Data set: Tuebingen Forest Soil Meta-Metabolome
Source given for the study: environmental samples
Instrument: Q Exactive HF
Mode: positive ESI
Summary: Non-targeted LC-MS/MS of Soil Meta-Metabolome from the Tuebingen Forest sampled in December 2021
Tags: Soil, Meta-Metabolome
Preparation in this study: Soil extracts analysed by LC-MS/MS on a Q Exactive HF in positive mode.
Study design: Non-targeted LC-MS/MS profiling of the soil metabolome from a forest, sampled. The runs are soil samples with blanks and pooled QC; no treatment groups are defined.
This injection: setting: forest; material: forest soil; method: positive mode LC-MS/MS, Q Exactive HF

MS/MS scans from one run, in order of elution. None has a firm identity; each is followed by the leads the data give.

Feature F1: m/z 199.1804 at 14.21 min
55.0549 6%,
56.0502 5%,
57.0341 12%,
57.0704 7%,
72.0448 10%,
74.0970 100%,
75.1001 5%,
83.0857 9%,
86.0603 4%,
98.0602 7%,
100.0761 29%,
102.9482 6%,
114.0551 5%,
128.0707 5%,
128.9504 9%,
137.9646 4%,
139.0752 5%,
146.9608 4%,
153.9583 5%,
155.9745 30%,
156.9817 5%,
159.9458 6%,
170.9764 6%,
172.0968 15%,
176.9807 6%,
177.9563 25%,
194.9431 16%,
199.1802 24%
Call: Likely formula C11H22N2O ([M+H]+, ion C11H23N2O+).
Chance of each structure for C11H22N2O [M+H]+: 0.38 3-cyclohexyl-1,1-diethylurea, CCN(CC)C(=O)NC1CCCCC1; 0.04 1,1-diethyl-3-(1-methylcyclopentyl)urea, CCN(CC)C(=O)NC1(C)CCCC1; 0.03 1,1-diethyl-3-(1-ethylcyclobutyl)urea, CCN(CC)C(=O)NC1(CC)CCC1; 0.55 none of these
Peak formulas, by exact mass: 55.0549 = C4H7+; 56.0502 = C3H6N+; 57.0341 = C3H5O+; 57.0704 = C4H9+; 72.0448 = C3H6NO+; 74.0970 = C4H12N+; 83.0857 = C6H11+; 86.0603 = C4H8NO+; 98.0602 = C5H8NO+; 100.0761 = C5H10NO+ (loss of C6H13N); 199.1802 = C11H23N2O+ (precursor)

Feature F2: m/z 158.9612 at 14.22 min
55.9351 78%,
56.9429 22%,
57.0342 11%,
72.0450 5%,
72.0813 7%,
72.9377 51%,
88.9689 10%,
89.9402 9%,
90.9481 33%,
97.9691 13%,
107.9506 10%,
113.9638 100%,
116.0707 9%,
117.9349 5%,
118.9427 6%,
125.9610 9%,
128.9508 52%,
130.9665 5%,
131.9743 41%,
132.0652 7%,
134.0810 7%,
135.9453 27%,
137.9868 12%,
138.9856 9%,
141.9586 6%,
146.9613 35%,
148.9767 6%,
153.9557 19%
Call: Reads as inorganic or metal-containing ion.

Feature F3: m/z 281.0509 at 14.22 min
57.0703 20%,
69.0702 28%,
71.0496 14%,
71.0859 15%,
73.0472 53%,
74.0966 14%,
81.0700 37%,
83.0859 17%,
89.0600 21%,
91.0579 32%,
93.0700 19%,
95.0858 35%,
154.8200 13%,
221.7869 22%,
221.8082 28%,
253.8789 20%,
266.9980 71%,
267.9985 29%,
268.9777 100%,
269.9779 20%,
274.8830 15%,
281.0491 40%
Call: Reads as magnesium adduct ion (MgC8H16NO6Cl+).

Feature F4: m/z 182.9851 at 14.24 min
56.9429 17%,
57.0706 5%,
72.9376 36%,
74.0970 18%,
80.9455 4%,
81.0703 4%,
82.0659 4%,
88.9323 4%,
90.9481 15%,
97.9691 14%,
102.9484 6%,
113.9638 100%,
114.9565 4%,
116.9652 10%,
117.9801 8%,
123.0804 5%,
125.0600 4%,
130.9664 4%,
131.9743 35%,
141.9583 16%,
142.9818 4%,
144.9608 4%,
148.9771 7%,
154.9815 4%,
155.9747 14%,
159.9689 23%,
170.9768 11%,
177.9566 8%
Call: Reads as inorganic or metal-containing ion.

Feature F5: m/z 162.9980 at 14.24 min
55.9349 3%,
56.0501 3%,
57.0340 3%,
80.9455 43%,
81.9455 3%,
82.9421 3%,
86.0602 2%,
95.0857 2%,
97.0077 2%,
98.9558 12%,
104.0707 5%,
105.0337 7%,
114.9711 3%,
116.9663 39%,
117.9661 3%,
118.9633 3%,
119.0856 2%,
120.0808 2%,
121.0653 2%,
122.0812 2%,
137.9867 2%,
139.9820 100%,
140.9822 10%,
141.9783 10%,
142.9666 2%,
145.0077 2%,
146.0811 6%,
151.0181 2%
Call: Reads as inorganic or metal-containing ion.

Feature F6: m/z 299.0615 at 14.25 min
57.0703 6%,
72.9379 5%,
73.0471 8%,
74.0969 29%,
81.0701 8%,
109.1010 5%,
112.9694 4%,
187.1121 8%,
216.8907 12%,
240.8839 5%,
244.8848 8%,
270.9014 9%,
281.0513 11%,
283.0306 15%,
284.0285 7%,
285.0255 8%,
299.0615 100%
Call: Reads as metal adduct ion. A better scan would help confirm this.

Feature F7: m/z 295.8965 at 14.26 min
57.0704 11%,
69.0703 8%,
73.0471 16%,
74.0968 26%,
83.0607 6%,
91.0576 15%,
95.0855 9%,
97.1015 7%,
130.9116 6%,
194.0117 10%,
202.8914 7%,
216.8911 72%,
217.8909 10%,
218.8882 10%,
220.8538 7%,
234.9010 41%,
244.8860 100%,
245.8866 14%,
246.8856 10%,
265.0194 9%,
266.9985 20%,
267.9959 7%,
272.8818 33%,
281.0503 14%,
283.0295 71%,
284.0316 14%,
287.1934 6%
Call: Reads as inorganic or metal-containing ion.

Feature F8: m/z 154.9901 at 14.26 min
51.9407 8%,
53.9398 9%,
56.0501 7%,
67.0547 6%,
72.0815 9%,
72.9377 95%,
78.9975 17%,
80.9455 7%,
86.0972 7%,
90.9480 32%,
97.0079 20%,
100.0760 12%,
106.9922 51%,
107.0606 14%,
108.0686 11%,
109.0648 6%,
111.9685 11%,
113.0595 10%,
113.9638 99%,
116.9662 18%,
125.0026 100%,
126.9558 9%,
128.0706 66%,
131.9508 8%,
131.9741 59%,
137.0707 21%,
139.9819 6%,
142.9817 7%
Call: Reads as iron adduct ion (FeC4H7N2O+).

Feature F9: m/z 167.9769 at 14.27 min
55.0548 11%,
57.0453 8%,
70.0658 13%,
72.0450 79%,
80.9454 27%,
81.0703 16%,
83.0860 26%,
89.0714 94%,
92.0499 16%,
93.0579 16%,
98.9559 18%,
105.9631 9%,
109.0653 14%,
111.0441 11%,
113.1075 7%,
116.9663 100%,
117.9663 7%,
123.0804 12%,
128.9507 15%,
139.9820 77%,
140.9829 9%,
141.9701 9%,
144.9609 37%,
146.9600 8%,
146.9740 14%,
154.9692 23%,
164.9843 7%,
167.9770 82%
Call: Precursor loses CO to 139.9820.

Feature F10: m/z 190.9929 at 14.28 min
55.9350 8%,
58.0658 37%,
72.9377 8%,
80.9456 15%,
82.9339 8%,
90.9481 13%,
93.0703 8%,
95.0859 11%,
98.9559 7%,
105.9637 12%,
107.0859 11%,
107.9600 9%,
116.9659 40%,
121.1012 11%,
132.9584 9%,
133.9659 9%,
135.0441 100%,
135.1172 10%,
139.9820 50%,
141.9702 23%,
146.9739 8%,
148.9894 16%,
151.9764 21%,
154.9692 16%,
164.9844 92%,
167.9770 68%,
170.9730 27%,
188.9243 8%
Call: Reads as inorganic or metal-containing ion.

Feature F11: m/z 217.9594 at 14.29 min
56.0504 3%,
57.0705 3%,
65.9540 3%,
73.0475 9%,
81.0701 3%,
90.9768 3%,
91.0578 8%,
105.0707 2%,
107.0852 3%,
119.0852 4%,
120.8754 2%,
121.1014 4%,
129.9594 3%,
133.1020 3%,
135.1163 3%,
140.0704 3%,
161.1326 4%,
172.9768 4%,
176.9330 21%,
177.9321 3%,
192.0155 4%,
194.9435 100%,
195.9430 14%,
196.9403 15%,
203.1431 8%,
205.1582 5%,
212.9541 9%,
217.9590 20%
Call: Reads as inorganic or metal-containing ion. A better scan would help confirm this.

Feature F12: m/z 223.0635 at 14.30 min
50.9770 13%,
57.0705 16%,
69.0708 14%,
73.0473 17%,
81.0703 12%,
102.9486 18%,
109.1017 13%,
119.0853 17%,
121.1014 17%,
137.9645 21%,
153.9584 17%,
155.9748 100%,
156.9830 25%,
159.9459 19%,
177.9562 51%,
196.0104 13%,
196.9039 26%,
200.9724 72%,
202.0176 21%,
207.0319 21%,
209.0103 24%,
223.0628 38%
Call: By mass alone: 119.0853 C9H11+, 81.0703 C6H9+.

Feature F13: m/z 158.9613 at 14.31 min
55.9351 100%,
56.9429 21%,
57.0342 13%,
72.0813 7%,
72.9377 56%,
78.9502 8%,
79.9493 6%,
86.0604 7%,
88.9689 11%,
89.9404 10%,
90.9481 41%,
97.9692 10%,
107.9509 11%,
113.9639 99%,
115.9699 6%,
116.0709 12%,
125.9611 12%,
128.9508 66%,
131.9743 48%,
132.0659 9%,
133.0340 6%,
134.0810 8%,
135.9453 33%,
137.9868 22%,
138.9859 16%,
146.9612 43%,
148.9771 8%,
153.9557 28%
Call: Reads as inorganic or metal-containing ion.

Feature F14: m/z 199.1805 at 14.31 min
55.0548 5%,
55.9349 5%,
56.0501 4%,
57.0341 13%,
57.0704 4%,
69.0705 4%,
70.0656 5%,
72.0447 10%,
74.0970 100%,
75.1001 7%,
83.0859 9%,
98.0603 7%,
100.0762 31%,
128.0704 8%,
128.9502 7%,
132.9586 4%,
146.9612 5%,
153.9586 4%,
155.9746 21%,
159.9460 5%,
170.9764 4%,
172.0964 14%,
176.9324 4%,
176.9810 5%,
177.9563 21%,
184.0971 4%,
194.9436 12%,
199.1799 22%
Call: Likely formula C11H22N2O ([M+H]+, ion C11H23N2O+).
Chance of each structure for C11H22N2O [M+H]+: 0.29 3-cyclohexyl-1,1-diethylurea, CCN(CC)C(=O)NC1CCCCC1; 0.71 none of these
Peak formulas, by exact mass: 55.0548 = C4H7+; 57.0341 = C3H5O+; 70.0656 = C4H8N+; 72.0447 = C3H6NO+; 74.0970 = C4H12N+; 83.0859 = C6H11+; 98.0603 = C5H8NO+; 100.0762 = C5H10NO+ (loss of C6H13N); 199.1799 = C11H23N2O+ (precursor)

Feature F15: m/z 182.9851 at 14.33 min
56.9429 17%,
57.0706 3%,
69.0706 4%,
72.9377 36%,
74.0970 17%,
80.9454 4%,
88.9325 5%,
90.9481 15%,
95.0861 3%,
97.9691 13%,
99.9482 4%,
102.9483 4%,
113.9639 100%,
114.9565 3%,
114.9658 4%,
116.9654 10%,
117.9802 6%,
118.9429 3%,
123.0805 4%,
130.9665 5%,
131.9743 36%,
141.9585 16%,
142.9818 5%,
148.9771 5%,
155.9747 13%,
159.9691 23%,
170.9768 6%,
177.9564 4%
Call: Reads as inorganic or metal-containing ion.

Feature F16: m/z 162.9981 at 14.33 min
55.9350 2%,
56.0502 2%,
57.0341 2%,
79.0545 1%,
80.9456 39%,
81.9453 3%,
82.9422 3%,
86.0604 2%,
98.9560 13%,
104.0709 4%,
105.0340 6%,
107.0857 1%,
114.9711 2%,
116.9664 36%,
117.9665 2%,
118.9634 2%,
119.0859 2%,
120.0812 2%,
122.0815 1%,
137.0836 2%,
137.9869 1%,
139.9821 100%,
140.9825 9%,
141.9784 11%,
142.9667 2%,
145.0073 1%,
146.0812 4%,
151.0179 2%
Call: Reads as inorganic or metal-containing ion.

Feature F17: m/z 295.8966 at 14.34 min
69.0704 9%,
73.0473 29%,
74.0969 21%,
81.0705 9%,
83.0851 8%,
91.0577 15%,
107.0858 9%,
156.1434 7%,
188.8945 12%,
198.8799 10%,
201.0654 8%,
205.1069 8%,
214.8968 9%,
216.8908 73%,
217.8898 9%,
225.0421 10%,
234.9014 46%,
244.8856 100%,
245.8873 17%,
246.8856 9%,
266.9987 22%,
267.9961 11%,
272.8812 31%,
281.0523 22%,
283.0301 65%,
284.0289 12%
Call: Reads as inorganic or metal-containing ion.

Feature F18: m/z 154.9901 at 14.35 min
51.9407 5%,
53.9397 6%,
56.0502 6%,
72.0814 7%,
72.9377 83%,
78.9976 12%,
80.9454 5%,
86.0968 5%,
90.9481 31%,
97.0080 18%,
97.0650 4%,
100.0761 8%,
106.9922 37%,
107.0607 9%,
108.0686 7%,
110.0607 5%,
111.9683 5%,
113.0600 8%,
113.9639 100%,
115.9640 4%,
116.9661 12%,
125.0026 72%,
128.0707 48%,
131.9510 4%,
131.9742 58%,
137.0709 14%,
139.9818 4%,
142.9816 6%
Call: Reads as iron adduct ion (FeC4H7N2O+).

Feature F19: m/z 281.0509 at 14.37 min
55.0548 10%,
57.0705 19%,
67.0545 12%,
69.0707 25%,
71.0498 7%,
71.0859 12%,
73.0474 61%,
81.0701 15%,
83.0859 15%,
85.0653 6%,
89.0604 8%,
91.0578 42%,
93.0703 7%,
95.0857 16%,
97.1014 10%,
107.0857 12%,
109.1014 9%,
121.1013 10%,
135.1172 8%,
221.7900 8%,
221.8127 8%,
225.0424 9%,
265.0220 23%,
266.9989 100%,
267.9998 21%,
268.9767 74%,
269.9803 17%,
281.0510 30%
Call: Reads as siloxane background ion.
